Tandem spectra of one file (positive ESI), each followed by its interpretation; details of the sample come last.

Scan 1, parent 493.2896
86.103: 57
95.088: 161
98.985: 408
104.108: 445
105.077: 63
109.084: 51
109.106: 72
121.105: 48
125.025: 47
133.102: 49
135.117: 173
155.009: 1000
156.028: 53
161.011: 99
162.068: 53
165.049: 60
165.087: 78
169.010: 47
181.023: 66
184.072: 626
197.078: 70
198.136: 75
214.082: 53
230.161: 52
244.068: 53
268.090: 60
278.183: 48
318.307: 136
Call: Small ions: 135.117 C10H15+, 104.108 C5H14NO+. Possible markers: 104.108 (choline). Observed at 426 s.

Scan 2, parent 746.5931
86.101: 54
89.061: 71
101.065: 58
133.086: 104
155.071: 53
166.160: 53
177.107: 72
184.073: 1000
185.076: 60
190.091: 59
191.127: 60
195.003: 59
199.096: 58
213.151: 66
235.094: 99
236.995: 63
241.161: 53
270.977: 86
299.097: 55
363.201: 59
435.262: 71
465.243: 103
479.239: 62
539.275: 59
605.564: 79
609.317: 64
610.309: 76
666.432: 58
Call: Small ions: 166.160 C11H20N+, 89.061 C4H9O2+. Observed at 549 s.

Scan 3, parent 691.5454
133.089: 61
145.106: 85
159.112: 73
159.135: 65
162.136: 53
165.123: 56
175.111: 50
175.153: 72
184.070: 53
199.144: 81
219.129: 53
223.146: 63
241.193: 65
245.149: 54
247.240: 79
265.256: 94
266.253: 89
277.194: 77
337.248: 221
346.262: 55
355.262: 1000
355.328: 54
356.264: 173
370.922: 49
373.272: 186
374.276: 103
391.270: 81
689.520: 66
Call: Likely formula C42H74O7 ([M+H]+, ion C42H75O7+). This scan alone may not settle the call. Estimated probability 0.77. Observed at 571 s.
Peaks: 175.111 = C12H15O+; 277.194 = C21H25+; 355.262 = C24H35O2+; 373.272 = C24H37O3+; 391.270 = C20H39O7+
Structure candidates for C42H74O7 [M+H]+, most likely first: CCCCCCC(O)CCCCCCCCCCC(=O)OC1CCC2(C)C(C1)CC(O)C1C2CC(O)C2(C)C(C(C)CCC(=O)O)CCC12 (in silico) 0.12; CCCCCCC(CCCCCCCCCCC(=O)O)OC(=O)CCC(C)C1CCC2C3C(O)CC4CC(O)CCC4(C)C3CC(O)C12C (in silico) 0.03; something else 0.85

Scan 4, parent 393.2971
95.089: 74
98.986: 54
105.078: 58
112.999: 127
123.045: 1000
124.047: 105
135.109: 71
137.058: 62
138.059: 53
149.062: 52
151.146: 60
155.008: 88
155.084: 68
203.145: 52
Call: Tentative composition C24H41O4+. Estimated probability 0.74. Observed at 462 s.
Peaks: 123.045 = C7H7O2+; 203.145 = C14H19O+ (loss of C10H22O3)

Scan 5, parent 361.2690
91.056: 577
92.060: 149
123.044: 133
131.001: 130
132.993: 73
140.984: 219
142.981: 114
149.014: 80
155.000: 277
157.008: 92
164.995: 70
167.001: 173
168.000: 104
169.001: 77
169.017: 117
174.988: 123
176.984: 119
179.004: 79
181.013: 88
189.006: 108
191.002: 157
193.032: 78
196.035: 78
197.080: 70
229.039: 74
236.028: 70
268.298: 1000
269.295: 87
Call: Composition C21H38NaO3+; not identified further. Another ion of the same compound would help confirm this. Much of the strong signal is not assigned to this ion. Observed at 499 s.

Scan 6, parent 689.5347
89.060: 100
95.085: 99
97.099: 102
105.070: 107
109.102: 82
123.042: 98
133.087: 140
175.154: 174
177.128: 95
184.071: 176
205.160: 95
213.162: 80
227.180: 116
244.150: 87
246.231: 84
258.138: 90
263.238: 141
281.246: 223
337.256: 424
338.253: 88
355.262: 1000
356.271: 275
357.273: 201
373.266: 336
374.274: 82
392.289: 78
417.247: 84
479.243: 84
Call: Tentative composition C42H73O7+. This scan alone may not settle the call. Estimated probability 0.74. Observed at 550 s.
Peaks: 95.085 = C7H11+; 105.070 = C8H9+; 109.102 = C8H13+; 177.128 = C12H17O+; 205.160 = C14H21O+; 227.180 = C17H23+; 263.238 = C18H31O+; 281.246 = C18H33O2+; 337.256 = C24H33O+; 355.262 = C24H35O2+

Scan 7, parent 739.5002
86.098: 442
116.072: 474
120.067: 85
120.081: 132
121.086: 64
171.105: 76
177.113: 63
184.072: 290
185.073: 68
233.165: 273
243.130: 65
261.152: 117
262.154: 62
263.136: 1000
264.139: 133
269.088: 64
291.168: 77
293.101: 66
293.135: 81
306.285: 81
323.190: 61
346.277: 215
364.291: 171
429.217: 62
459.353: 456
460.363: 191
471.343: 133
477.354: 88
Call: Likely formula C42H66N4O7 ([M+H]+, ion C42H67N4O7+). Estimated probability 0.72. Observed at 481 s.
Peaks: 86.098 = C5H12N+; 116.072 = C5H10NO2+; 120.067 = C4H10NO3+; 120.081 = C8H10N+; 184.072 = C7H10N3O3+; 233.165 = C14H21N2O+; 243.130 = C6H19N4O6+; 262.154 = C14H20N3O2+; 263.136 = C9H19N4O5+; 269.088 = C10H13N4O5+; 291.168 = C11H23N4O5+; 346.277 = C22H36NO2+; 429.217 = C22H29N4O5+; 460.363 = C25H50NO6+; 471.343 = C25H47N2O6+; 477.354 = C24H49N2O7+

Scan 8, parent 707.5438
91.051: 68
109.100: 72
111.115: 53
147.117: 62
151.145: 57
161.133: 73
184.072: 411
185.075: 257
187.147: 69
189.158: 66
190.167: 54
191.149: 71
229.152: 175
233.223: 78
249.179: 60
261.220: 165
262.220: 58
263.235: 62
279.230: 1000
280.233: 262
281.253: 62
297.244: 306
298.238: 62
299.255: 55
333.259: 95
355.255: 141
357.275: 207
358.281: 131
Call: Small ions: 161.133 C12H17+, 147.117 C11H15+. Observed at 470 s.

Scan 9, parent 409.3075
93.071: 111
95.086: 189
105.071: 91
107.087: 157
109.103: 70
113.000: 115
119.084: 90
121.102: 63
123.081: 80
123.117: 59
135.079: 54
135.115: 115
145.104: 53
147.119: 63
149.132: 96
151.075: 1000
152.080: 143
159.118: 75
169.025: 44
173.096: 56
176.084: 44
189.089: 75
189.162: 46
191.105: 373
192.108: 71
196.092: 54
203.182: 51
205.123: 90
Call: Tentative composition C28H41O2+. This scan alone may not settle the call. Estimated probability 0.82. Observed at 495 s.
Peaks: 93.071 = C7H9+; 95.086 = C7H11+; 105.071 = C8H9+; 121.102 = C9H13+; 123.081 = C8H11O+; 123.117 = C9H15+; 149.132 = C11H17+; 151.075 = C9H11O2+; 159.118 = C12H15+; 173.096 = C12H13O+; 205.123 = C13H17O2+
Structure candidates, most likely first: 13'-Hydroxy-gamma-tocotrienol, CC(=CCCC(C)=CCCC(C)=CCCC1(C)CCc2cc(O)c(C)c(C)c2O1)CO as [M+H-H2O]+ 0.10; CC(C)=CCCC(C)=CCCC(C)=CCCC(C)=CCC1=CC(=O)C(C)=C(C)C1=O as [M+H]+ 0.06; something else 0.84

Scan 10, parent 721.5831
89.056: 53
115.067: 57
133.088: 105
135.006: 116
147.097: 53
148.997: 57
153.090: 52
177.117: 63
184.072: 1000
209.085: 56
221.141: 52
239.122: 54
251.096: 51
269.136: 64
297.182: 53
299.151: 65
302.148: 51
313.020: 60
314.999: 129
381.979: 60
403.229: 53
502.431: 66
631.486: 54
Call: Likely formula C39H78NO7P ([M+NH4]+, ion C39H82N2O7P+). Estimated probability 0.71. Observed at 550 s.
Peaks: 153.090 = C9H13O2+; 184.072 = C5H15NO4P+

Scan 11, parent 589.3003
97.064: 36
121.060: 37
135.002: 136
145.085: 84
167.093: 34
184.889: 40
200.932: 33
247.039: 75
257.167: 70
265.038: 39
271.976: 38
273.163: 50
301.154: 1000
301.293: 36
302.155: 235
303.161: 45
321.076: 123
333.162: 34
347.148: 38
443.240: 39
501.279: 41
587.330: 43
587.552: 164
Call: Likely formula C33H40N4O6 ([M+H]+, ion C33H41N4O6+). This scan alone may not settle the call. Estimated probability 0.72. Observed at 575 s.
Peaks: 145.085 = C7H13O3+; 257.167 = C16H21N2O+; 273.163 = C21H21+; 301.154 = C17H21N2O3+; 501.279 = C31H37N2O4+ (loss of C2H4N2O2)
Structure candidates for C33H40N4O6 [M+H]+, most likely first: CCC1=C(C)C(=Cc2[nH]c(Cc3[nH]c(C=C4NC(=O)C(CC)=C4C)c(C)c3CCC(=O)O)c(CCC(=O)O)c2C)NC1=O 0.18; CCC1=C(C)C(=Cc2[nH]c(Cc3[nH]c(C=C4NC(=O)C(C)=C4CC)c(C)c3CCC(=O)O)c(CCC(=O)O)c2C)NC1=O 0.14; CCC1=C(C)C(=O)N=C1Cc1[nH]c(Cc2[nH]c(CC3=NC(=O)C(C)=C3CC)c(C)c2CCC(=O)O)c(CCC(=O)O)c1C 0.05; CCC1=C(C)C(=O)NC1=Cc1[nH]c(Cc2[nH]c(CC3=NC(=O)C(C)=C3CC)c(CCC(=O)O)c2C)c(C)c1CCC(=O)O 0.03; something else 0.60

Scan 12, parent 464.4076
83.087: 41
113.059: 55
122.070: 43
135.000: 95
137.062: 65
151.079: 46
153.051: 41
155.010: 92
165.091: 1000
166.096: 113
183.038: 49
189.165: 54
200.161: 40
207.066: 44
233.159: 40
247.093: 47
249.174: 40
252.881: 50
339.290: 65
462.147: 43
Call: Tentative composition C29H54NO3+. Estimated probability 0.76. Observed at 560 s.
Peaks: 165.091 = C10H13O2+; 189.165 = C14H21+; 339.290 = C21H39O3+ (loss of C8H15N)

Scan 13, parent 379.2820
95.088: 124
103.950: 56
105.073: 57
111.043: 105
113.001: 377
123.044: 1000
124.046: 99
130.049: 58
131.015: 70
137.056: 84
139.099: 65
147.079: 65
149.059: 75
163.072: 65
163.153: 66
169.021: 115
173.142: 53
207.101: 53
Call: Tentative composition C23H39O4+. Estimated probability 0.74. Observed at 445 s.
Peaks: 123.044 = C7H7O2+; 147.079 = C10H11O+; 149.059 = C9H9O2+; 207.101 = C12H15O3+ (loss of C11H24O)

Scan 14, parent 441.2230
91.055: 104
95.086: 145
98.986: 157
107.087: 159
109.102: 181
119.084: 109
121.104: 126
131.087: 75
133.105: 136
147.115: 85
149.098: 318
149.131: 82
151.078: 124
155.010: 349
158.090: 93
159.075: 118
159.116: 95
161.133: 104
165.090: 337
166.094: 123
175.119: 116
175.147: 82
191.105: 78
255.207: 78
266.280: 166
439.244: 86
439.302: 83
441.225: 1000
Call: Small ions: 161.133 C12H17+, 131.087 C10H11+, 109.102 C8H13+, 107.087 C8H11+, 95.086 C7H11+, 91.055 C7H7+. Possible markers: 91.055 (benzyl or tropylium). Observed at 431 s.

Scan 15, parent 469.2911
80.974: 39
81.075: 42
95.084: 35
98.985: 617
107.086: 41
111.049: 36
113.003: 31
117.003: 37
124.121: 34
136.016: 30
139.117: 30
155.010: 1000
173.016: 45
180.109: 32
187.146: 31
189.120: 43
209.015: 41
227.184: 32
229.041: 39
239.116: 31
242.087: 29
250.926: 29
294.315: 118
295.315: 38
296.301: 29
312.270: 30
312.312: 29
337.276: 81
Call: Tentatively the lipid LPG O-16:1 (C22H45O8P, [M+H]+). Estimated probability 0.65. Observed at 451 s.
Peaks: 98.985 = H4O4P+; 107.086 = C8H11+; 155.010 = C3H8O5P+; 337.276 = C21H37O3+ (loss of CH9O5P)

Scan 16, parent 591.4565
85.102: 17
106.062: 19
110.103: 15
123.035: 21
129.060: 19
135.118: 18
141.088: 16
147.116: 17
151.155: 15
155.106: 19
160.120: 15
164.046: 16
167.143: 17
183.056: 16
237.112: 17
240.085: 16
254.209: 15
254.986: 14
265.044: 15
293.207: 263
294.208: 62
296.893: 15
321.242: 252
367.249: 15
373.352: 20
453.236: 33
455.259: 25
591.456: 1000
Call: Small ions: 135.118 C10H15+, 85.102 C6H13+. Observed at 517 s.

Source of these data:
Organism: Mus musculus
Instrument: maXis 4G
Extract: methanol-water (7:3)
Material: caecum
Treatment: vehicle
Study: Bile acids gavage experiment
